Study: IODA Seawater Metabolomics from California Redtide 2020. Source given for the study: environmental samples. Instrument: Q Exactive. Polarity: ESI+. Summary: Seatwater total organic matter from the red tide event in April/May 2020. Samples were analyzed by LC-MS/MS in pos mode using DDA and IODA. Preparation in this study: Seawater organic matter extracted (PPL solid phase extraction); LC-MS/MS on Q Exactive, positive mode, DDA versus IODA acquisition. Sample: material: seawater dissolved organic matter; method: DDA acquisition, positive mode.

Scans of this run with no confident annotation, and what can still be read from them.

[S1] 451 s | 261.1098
261.109=999 C13H18NaO4+ precursor
243.137=109
107.086=77 C8H11+
145.101=73
81.071=67 C6H9+
119.086=63 C9H11+
95.086=63 C7H11+
215.107=62
243.100=62 C13H16NaO3+ (H2O lost)
215.143=59
131.085=57 C10H11+
173.096=56 C12H13O+ (CH5NaO3 lost)
93.070=55 C7H9+
149.096=54 C10H13O+
105.070=52 C8H9+
159.116=50 C12H15+
133.101=50
95.049=47 C6H7O+
183.117=45
173.132=45
121.101=45
187.111=44 C13H15O+ (H3NaO3 lost)
Likely formula C13H18O4 ([M+Na]+, ion C13H18NaO4+). This ion alone may not settle the call. Confidence 0.91.

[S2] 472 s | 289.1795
289.180=999 C18H25O3+ precursor
90.977=581
151.076=554 C9H11O2+
271.169=409 C18H23O2+ (H2O lost)
109.065=381 C7H9O+
231.138=327 C15H19O2+ (C3H6O lost)
137.096=301 C9H13O+
247.133=288 C15H19O3+ (C3H6 lost)
95.086=284 C7H11+
107.086=283 C8H11+
135.080=275
93.071=265 C7H9+
220.935=250
271.134=250
119.086=248 C9H11+
105.070=224 C8H9+
109.101=214 C8H13+
173.096=208 C12H13O+
131.085=205 C10H11+
121.065=202 C8H9O+
229.159=198 C16H21O+ (C2H4O2 lost)
145.101=196
Composition C18H25O3+; not identified further. Confidence 1.00.

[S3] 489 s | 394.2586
140.038=999
93.071=190 C7H9+
91.055=135 C7H7+
131.085=129 C10H11+
105.070=125 C8H9+
117.070=113 C9H9+
107.086=111 C8H11+
135.081=111
143.086=109 C11H11+
129.070=101 C10H9+
81.071=99 C6H9+
323.202=96 C22H27O2+ (H9NO3 lost)
157.102=94 C12H13+
119.086=91 C9H11+
133.101=91
169.101=89 C13H13+
145.102=85
121.065=84 C8H9O+
376.252=84
79.055=82 C6H7+
171.117=78 C13H15+
341.212=70 C22H29O3+ (2 H2O + NH3 lost)
Composition C22H36NO5+; not identified further. Confidence 0.99.

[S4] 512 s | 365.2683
365.269=999 C22H37O4+ precursor
347.258=220 C22H35O3+ (H2O lost)
307.272=89
126.053=74
262.214=65
240.232=49
329.173=37
347.191=36
149.060=16 C9H9O2+
301.135=16
163.112=14 C11H15O+
191.071=14 C11H11O3+
123.081=13
95.086=12 C7H11+
109.102=12 C8H13+
333.169=11
219.066=10
165.092=9 C10H13O2+
107.086=9 C8H11+
131.086=9 C10H11+
81.071=9 C6H9+
93.070=9 C7H9+
Tentative composition C22H37O4+. Confidence 0.86.

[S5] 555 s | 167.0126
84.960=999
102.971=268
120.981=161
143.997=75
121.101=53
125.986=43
Likely inorganic or metal-containing ion. Confidence 0.80.

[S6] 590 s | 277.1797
137.060=999 C8H9O2+
277.180=232 C17H25O3+ precursor
81.071=196 C6H9+
93.070=154 C7H9+
121.101=134
95.086=130 C7H11+
109.065=128 C7H9O+
161.096=125 C11H13O+
147.117=125 C11H15+
111.044=122 C6H7O2+
107.086=118 C8H11+
135.117=111 C10H15+
105.070=109 C8H9+
231.174=106 C16H23O+ (CH2O2 lost)
109.101=103 C8H13+
123.081=100
175.112=98 C12H15O+
119.086=97 C9H11+
133.101=94
79.055=90 C6H7+
149.096=83 C10H13O+
259.169=81
Composition C17H25O3+; not identified further. This scan alone may not settle the call. Confidence 0.98.

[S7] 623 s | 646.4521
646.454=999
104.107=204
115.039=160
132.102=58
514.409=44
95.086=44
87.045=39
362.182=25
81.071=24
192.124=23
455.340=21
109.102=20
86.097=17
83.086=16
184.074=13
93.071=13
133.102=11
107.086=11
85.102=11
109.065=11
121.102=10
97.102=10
Tentative formulas, best first: C34H64NO10+ (score 0.54, explains 76%). Assuming C34H64NO10+: assigned ions: 514.409 C29H56NO6+, 362.182 C16H28NO8+, 192.124 C8H18NO4+, 115.039 C5H7O3+, 109.102 C8H13+, 109.065 C7H9O+, 107.086 C8H11+, 97.102 C7H13+, 95.086 C7H11+, 93.071 C7H9+, 87.045 C4H7O2+, 85.102 C6H13+, 83.086 C6H11+, 81.071 C6H9+.

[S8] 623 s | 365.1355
365.136=999 C20H22NaO5+ precursor
109.102=88 C8H13+
95.086=71 C7H11+
81.070=64 C6H9+
121.101=62
119.086=56 C9H11+
107.086=52 C8H11+
123.117=48 C9H15+
347.259=46
105.070=45 C8H9+
93.070=45 C7H9+
133.101=43
123.081=40
147.117=40 C11H15+
159.117=39 C12H15+
137.096=39 C9H13O+
109.065=34 C7H9O+
243.100=34 C13H16NaO3+
135.117=34 C10H15+
145.101=34
149.132=32 C11H17+
173.133=32 C13H17+
Likely formula C20H22O5 ([M+Na]+, ion C20H22NaO5+). Confidence 0.85.

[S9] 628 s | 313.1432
91.055=999 C7H7+
149.023=458 C8H5O3+
81.070=52 C6H9+
95.086=48 C7H11+
Likely Benzyl butyl phthalate, CCCCOC(=O)c1ccccc1C(=O)OCc1ccccc1 or a close isomer (C19H20O4, [M+H]+). Likely class: Benzene and substituted derivatives. Confidence 0.90.
Candidates for C19H20O4 [M+H]+, with the chance of each: 0.90 Benzyl butyl phthalate, CCCCOC(=O)c1ccccc1C(=O)OCc1ccccc1; 0.10 other

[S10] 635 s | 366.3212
89.060=999
195.123=544 C8H19O5+
133.086=492
349.295=320 C19H41O5+ (NH3 lost)
85.102=248 C6H13+
151.096=89 C6H15O4+
107.071=87 C4H11O3+
177.112=71
366.316=67
109.102=62 C8H13+
95.086=58 C7H11+
81.071=50 C6H9+
91.055=48 C7H7+
107.086=45 C8H11+
85.065=42 C5H9O+
[M+NH4]+ of C19H40O5; a weak lead is 2-[2-[2-(2-undecoxyethoxy)ethoxy]ethoxy]ethanol, CCCCCCCCCCCOCCOCCOCCOCCO or something close to it. Likely class: Organooxygen compounds. Confidence 0.51.
Candidates for C19H40O5 [M+NH4]+, with the chance of each: 0.27 2-[2-[2-(2-undecoxyethoxy)ethoxy]ethoxy]ethanol, CCCCCCCCCCCOCCOCCOCCOCCO; 0.73 other

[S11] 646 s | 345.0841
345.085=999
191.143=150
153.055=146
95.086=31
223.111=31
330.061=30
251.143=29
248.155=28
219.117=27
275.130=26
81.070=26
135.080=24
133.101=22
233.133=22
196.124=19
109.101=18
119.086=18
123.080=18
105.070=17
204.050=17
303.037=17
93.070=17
Small ions: 153.055 C8H9O3+, 119.086 C9H11+, 109.101 C8H13+, 105.070 C8H9+, 95.086 C7H11+, 93.070 C7H9+, 81.070 C6H9+.
